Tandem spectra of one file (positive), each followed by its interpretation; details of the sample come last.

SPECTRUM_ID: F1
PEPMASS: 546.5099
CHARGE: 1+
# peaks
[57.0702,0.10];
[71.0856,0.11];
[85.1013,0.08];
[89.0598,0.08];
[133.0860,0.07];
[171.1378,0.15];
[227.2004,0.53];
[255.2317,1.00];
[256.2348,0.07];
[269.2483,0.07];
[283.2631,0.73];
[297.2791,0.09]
Ion C32H68NO5+, likely [M+NH4]+ of C32H64O5; structure open. Class: Fatty Acyls. Retention 11.3 min.
Ranked candidates for C32H64O5 [M+NH4]+: 2-[2-(2-tetradecoxyethoxy)ethoxy]ethyl dodecanoate, CCCCCCCCCCCCCCOCCOCCOCCOC(=O)CCCCCCCCCCC, p=11%; CCCCCCCCCCCCCC(=O)OCCOCCOCCOCCCCCCCCCCCC (in silico), p=8%; CCCCCCCCCCCCCCCCCCCCCCCCCC(=O)OCCOCCOCCO (in silico), p=4%; other, p=77%
Peaks: 297.2791 = C19H37O2+; 283.2631 = C18H35O2+; 269.2483 = C17H33O2+; 255.2317 = C16H31O2+; 227.2004 = C14H27O2+; 171.1378 = C10H19O2+; 85.1013 = C6H13+; 71.0856 = C5H11+; 57.0702 = C4H9+

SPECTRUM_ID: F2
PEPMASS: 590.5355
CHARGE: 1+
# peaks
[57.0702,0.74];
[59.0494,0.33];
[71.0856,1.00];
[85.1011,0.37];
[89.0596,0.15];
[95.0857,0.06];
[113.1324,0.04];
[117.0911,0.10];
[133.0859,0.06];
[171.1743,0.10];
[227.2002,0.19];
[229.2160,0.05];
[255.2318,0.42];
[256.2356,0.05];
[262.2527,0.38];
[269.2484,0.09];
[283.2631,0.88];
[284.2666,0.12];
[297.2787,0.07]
Candidate ion formulas, none certain: C34H72NO6+ (89% of fragment height). Top candidate: [M+NH4]+ of C34H68O6. If C34H72NO6+: assigned ions: 297.2787 C19H37O2+, 283.2631 C18H35O2+, 262.2527 C18H32N+, 255.2318 C16H31O2+, 229.2160 C14H29O2+, 227.2002 C14H27O2+, 171.1743 C11H23O+, 117.0911 C6H13O2+, 113.1324 C8H17+, 95.0857 C7H11+, 85.1011 C6H13+, 71.0856 C5H11+, 59.0494 C3H7O+, 57.0702 C4H9+. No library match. Retention 11.3 min.

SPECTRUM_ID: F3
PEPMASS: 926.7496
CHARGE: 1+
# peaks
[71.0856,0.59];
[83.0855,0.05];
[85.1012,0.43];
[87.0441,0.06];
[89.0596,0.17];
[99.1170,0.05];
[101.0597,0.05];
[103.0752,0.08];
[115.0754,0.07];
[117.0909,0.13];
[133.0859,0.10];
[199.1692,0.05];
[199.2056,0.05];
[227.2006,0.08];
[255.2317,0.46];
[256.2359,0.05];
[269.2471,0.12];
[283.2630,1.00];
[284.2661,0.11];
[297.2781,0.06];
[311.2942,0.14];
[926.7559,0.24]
By mass alone: 133.0859 C6H13O3+, 117.0909 C6H13O2+, 115.0754 C6H11O2+, 103.0752 C5H11O2+, 89.0596 C4H9O2+, 87.0441 C4H7O2+, 85.1012 C6H13+, 71.0856 C5H11+. Formula: undetermined. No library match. Retention 11.3 min.

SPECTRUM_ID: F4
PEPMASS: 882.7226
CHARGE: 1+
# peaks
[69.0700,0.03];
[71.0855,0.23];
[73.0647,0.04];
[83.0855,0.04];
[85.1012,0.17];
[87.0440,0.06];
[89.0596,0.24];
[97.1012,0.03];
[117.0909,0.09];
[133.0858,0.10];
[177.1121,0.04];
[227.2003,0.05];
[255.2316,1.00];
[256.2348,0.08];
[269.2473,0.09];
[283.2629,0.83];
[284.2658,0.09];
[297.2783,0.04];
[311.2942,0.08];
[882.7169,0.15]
By mass alone: 133.0858 C6H13O3+, 117.0909 C6H13O2+, 89.0596 C4H9O2+, 87.0440 C4H7O2+, 85.1012 C6H13+, 71.0855 C5H11+. Formula: undetermined. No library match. Retention 11.3 min.

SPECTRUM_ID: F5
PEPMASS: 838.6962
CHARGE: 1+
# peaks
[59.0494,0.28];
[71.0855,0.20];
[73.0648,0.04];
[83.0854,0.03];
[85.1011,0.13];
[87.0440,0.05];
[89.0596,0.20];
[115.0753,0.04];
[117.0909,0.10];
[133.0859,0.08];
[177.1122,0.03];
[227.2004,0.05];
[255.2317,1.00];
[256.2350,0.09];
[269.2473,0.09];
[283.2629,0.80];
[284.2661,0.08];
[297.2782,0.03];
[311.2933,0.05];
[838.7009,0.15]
By mass alone: 133.0859 C6H13O3+, 117.0909 C6H13O2+, 89.0596 C4H9O2+, 87.0440 C4H7O2+, 85.1011 C6H13+, 71.0855 C5H11+, 59.0494 C3H7O+. Formula: undetermined. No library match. Retention 11.4 min.

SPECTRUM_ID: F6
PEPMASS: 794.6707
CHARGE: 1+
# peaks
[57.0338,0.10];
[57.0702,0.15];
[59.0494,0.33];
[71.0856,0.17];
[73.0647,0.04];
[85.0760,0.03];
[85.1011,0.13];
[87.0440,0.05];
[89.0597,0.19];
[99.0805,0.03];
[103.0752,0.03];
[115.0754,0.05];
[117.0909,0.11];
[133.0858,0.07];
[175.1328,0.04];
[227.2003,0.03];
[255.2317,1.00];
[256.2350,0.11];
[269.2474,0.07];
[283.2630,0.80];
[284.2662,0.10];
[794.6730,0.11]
Ion C44H92NO10+, likely [M+NH4]+ of C44H88O10; structure open. Class: Fatty Acyls. Retention 11.4 min.
Ranked candidates for C44H88O10 [M+NH4]+: CCCCCCCCCCCCCCCC(=O)OCCOCCOCCOCCOCCOCCOCCOCCOCCCCCCCCCCCC, p=48%; CCCCCCCCCCCCCCOCCOCCOCCOCCOCCOCCOCCOCCOC(=O)CCCCCCCCCCCCC (in silico), p=5%; other, p=47%
Peaks: 794.6730 = precursor; 283.2630 = C18H35O2+; 269.2474 = C17H33O2+; 255.2317 = C16H31O2+; 117.0909 = C6H13O2+; 115.0754 = C6H11O2+; 87.0440 = C4H7O2+; 85.1011 = C6H13+; 71.0856 = C5H11+; 59.0494 = C3H7O+; 57.0702 = C4H9+; 57.0338 = C3H5O+

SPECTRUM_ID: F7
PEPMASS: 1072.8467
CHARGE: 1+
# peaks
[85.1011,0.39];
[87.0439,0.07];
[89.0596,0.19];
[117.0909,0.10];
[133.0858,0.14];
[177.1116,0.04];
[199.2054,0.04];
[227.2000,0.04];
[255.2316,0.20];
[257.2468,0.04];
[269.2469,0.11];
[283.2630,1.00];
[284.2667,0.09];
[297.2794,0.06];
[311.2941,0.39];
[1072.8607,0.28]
By mass alone: 133.0858 C6H13O3+, 117.0909 C6H13O2+, 89.0596 C4H9O2+, 87.0439 C4H7O2+, 85.1011 C6H13+. Formula: undetermined. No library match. Retention 11.5 min.

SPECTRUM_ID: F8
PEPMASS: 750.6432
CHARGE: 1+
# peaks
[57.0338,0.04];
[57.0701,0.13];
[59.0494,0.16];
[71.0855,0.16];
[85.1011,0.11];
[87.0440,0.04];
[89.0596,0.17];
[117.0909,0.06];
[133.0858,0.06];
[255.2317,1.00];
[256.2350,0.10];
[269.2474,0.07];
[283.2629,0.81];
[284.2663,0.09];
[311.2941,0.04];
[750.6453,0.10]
By mass alone: 133.0858 C6H13O3+, 117.0909 C6H13O2+, 89.0596 C4H9O2+, 85.1011 C6H13+, 71.0855 C5H11+, 59.0494 C3H7O+, 57.0701 C4H9+. Formula: undetermined. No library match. Retention 11.5 min.

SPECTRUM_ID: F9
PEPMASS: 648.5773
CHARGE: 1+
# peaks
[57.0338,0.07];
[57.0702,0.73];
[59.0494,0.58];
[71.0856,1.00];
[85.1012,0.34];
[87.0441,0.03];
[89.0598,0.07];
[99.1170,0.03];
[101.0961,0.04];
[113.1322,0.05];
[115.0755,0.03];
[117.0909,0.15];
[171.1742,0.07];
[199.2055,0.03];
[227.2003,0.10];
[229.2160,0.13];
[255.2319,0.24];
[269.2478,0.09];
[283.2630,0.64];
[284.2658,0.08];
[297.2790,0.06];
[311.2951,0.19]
Candidate ion formulas, none certain: C37H78NO7+ (97% of fragment height). Top candidate: [M+NH4]+ of C37H74O7. If C37H78NO7+: peaks explained: 311.2951 C20H39O2+, 297.2790 C19H37O2+, 283.2630 C18H35O2+, 269.2478 C17H33O2+, 255.2319 C16H31O2+, 229.2160 C14H29O2+, 227.2003 C14H27O2+, 171.1742 C11H23O+, 117.0909 C6H13O2+, 113.1322 C8H17+, 85.1012 C6H13+, 71.0856 C5H11+, 59.0494 C3H7O+, 57.0702 C4H9+, 57.0338 C3H5O+. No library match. Retention 11.6 min.

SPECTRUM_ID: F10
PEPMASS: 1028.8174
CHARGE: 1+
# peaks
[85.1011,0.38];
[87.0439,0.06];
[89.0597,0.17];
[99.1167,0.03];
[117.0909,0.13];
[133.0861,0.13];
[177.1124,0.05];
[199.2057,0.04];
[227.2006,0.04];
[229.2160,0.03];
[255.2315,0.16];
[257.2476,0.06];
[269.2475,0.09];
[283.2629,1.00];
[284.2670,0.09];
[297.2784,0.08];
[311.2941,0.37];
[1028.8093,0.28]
By mass alone: 133.0861 C6H13O3+, 117.0909 C6H13O2+, 89.0597 C4H9O2+, 87.0439 C4H7O2+, 85.1011 C6H13+. Formula: undetermined. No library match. Retention 11.6 min.

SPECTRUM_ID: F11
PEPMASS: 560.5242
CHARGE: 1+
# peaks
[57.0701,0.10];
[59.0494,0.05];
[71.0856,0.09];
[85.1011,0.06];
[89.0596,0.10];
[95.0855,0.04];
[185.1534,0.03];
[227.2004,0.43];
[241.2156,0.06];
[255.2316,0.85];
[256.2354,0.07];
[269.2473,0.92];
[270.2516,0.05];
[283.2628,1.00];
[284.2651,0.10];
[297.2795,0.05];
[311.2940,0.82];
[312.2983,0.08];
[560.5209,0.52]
By mass alone: 89.0596 C4H9O2+, 85.1011 C6H13+, 71.0856 C5H11+, 59.0494 C3H7O+, 57.0701 C4H9+. Candidate ion formulas, none certain: C33H70NO5+ (74% of fragment height). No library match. Retention 11.6 min.

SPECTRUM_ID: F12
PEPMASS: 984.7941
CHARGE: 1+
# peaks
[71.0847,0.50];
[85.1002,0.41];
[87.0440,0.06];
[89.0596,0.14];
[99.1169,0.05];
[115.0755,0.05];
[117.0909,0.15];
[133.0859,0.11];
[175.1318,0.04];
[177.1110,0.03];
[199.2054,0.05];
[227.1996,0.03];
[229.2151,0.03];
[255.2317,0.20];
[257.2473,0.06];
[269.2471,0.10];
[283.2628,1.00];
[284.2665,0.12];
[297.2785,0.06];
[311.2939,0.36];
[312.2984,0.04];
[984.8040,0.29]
By mass alone: 133.0859 C6H13O3+, 117.0909 C6H13O2+, 89.0596 C4H9O2+, 87.0440 C4H7O2+. Formula: undetermined. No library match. Retention 11.6 min.

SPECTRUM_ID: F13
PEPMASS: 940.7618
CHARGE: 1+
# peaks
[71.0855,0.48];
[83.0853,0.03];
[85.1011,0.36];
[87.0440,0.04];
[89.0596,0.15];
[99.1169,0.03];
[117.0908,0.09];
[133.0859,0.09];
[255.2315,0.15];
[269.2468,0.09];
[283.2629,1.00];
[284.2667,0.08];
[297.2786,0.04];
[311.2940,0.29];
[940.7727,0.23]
By mass alone: 133.0859 C6H13O3+, 117.0908 C6H13O2+, 89.0596 C4H9O2+, 85.1011 C6H13+, 71.0855 C5H11+. Formula: undetermined. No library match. Retention 11.7 min.

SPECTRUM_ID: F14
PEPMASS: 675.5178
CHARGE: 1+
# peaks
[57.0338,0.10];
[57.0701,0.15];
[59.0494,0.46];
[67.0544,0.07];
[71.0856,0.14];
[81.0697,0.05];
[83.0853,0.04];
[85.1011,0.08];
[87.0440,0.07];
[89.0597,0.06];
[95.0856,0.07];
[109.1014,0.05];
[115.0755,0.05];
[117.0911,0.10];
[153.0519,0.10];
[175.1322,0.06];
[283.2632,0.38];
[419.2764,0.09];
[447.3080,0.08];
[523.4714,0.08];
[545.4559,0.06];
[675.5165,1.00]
Ion formula probably C39H72NaO7+. Retention 11.8 min.
Peaks: 675.5165 = precursor; 545.4559 = C35H61O4+; 523.4714 = C33H63O4+; 447.3080 = C25H44NaO5+; 419.2764 = C23H40NaO5+; 283.2632 = C18H35O2+; 175.1322 = C9H19O3+; 153.0519 = C6H10NaO3+; 117.0911 = C6H13O2+; 115.0755 = C6H11O2+; 109.1014 = C8H13+; 95.0856 = C7H11+; 87.0440 = C4H7O2+; 85.1011 = C6H13+; 83.0853 = C6H11+; 81.0697 = C6H9+; 71.0856 = C5H11+; 67.0544 = C5H7+; 59.0494 = C3H7O+; 57.0701 = C4H9+; 57.0338 = C3H5O+

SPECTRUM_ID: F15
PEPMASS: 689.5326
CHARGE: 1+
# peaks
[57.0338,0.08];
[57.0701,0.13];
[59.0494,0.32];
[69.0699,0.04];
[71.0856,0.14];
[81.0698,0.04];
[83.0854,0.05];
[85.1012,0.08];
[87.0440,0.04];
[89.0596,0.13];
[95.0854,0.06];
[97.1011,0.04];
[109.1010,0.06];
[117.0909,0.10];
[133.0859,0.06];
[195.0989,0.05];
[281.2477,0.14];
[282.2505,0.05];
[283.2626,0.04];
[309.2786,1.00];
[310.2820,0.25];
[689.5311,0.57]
By mass alone: 133.0859 C6H13O3+, 117.0909 C6H13O2+, 109.1010 C8H13+, 95.0854 C7H11+, 89.0596 C4H9O2+, 85.1012 C6H13+, 71.0856 C5H11+, 59.0494 C3H7O+, 57.0701 C4H9+, 57.0338 C3H5O+. Formula: undetermined. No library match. Retention 11.8 min.

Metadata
Source given for the study: built environment
MS platform: Q Exactive
Surface location: microwave handle
Material: metal surface swab
Setting: office building
Extract: 50% ethanol
Method: C18 positive ESI Q Exactive Plus
Study: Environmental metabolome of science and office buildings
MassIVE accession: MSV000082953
